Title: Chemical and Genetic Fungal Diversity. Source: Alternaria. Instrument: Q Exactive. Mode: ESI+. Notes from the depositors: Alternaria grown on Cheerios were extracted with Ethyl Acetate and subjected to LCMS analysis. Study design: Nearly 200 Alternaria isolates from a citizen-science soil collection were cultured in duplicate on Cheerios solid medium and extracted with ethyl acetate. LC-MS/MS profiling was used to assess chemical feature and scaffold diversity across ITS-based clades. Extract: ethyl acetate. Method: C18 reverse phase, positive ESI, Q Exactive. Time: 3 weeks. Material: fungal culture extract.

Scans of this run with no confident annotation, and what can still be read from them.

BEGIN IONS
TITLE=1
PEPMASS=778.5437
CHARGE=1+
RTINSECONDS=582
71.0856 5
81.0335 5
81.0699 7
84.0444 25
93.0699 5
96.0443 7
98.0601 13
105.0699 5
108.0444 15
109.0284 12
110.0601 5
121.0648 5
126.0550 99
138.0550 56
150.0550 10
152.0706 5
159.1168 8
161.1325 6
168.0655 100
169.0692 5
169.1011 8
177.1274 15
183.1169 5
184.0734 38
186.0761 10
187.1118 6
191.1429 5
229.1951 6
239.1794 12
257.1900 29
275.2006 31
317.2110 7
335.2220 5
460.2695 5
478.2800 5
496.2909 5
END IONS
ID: Low-mass fragments fit 169.1011 C13H13+, 168.0655 C8H10NO3+, 161.1325 C12H17+, 159.1168 C12H15+, 152.0706 C8H10NO2+, 138.0550 C7H8NO2+, 126.0550 C6H8NO2+, 110.0601 C6H8NO+, 109.0284 C6H5O2+, 108.0444 C6H6NO+, 105.0699 C8H9+, 98.0601 C5H8NO+, 96.0443 C5H6NO+, 84.0444 C4H6NO+, 81.0699 C6H9+.

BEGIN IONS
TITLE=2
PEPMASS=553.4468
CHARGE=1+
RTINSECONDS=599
55.0182 4 C3H3O+
55.0545 6 C4H7+
57.0338 6 C3H5O+
57.0702 48 C4H9+
67.0543 23 C5H7+
69.0700 43 C5H9+
71.0492 6 C4H7O+
71.0856 69 C5H11+
79.0542 11 C6H7+
81.0699 57 C6H9+
83.0855 19 C6H11+
85.1011 44 C6H13+
93.0699 18 C7H9+
95.0855 65 C7H11+
97.0648 16 C6H9O+
107.0855 20 C8H11+
109.1011 8 C8H13+
111.0805 8 C7H11O+
135.1168 51 C10H15+
137.1325 12 C10H17+
153.1273 53 C10H17O+
155.1429 66 C10H19O+
156.1465 4
171.1379 7 C10H19O2+
173.1536 6 C10H21O2+
227.1640 5 C13H23O3+
229.1798 24 C13H25O3+
283.1900 7 C16H27O4+
355.2837 4 C21H39O4+ (loss of C12H22O2)
381.2996 100 C23H41O4+ (loss of C10H20O2)
382.3029 14
383.3152 73 C23H43O4+ (loss of C10H18O2)
384.3186 11
409.3307 5 C25H45O4+ (loss of C8H16O2)
553.4458 11 precursor
END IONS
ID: Best ion formula, uncertain: C33H61O6+.

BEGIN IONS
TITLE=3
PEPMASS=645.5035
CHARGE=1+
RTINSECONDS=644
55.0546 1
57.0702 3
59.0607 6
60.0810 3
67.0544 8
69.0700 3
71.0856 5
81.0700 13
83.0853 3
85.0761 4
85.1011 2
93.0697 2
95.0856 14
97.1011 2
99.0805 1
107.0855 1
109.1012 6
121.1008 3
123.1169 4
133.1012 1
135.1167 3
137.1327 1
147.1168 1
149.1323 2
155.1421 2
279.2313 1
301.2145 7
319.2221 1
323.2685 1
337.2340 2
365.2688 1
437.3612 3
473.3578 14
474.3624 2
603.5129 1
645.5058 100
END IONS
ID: Low-mass fragments fit 149.1323 C11H17+, 147.1168 C11H15+, 137.1327 C10H17+, 135.1167 C10H15+, 133.1012 C10H13+, 123.1169 C9H15+, 109.1012 C8H13+, 107.0855 C8H11+, 99.0805 C6H11O+, 97.1011 C7H13+, 95.0856 C7H11+, 93.0697 C7H9+, 85.1011 C6H13+, 85.0761 C4H9N2+, 83.0853 C6H11+, 81.0700 C6H9+, 71.0856 C5H11+, 69.0700 C5H9+, 67.0544 C5H7+, 60.0810 C3H10N+, 59.0607 C2H7N2+, 57.0702 C4H9+, 55.0546 C4H7+.

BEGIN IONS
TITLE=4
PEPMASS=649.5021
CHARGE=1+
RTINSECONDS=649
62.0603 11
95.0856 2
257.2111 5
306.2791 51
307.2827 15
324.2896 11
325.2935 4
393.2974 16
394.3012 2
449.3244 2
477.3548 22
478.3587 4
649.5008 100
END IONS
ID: Best ion formula, uncertain: C37H70NaO7+. Another ion of the same compound would help confirm this.

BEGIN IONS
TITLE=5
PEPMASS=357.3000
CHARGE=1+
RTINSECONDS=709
57.0702 9 C4H9+
67.0545 13 C5H7+
69.0701 16 C5H9+
71.0856 9 C5H11+
73.0285 4 C3H5O2+
81.0699 24 C6H9+
83.0856 15 C6H11+
85.1012 5 C6H13+
93.0697 5 C7H9+
95.0856 24 C7H11+
97.1012 13 C7H13+
107.0853 15 C8H11+
109.1012 20 C8H13+
121.1011 27
135.1167 18 C10H15+
145.1010 15 C11H13+
149.1326 8 C11H17+
163.1484 19 C12H19+ (loss of C9H22O4)
170.1177 38
171.1168 11 C13H15+ (loss of C8H26O4)
177.0522 5
182.1170 11
196.0964 4
196.1331 12
214.1074 100
247.2417 11 C18H31+ (loss of C3H10O4)
265.2534 16 C18H33O+ (loss of C3H8O3)
309.1855 11
315.2322 9
339.2888 14 C21H39O3+ (loss of H2O)
340.2271 65
END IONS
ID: Composition C21H41O4+; not identified further. Class: Glycerolipids. Estimated probability 1.00.
